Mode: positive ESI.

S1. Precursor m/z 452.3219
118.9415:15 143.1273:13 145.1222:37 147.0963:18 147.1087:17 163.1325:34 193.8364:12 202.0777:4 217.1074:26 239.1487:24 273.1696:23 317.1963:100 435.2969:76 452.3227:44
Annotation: Ion formula probably C22H46NO8+. It comes off at 7.8 min.

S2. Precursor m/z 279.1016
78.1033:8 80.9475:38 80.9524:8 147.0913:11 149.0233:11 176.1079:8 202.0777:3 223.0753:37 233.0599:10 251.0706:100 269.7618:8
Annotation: Ion formula probably C18H15O3+. It comes off at 7.8 min.
Peak formulas, by exact mass: m/z 251.0706 C16H11O3+ (C2H4 lost); m/z 233.0599 C16H9O2+ (C2H6O lost); m/z 223.0753 C15H11O2+ (C3H4O lost); m/z 149.0233 C8H5O3+

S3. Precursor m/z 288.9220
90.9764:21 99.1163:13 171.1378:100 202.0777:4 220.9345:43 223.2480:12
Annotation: No confident match or formula. It comes off at 7.9 min.

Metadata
MS platform: Orbitrap ID-X
Study design: Lipidomics of the yeast Komagataella phaffii by reverse-phase LC-MS/MS and MSn on an Orbitrap ID-X. The data set serves lipid annotation using MS3 fragmentation; no experimental groups are compared.
Method: reverse phase, positive mode, MS/MS without DDA, Orbitrap ID-X
Run type: pooled QC
Study: Komagataella phaffii lipids RP IDX
MassIVE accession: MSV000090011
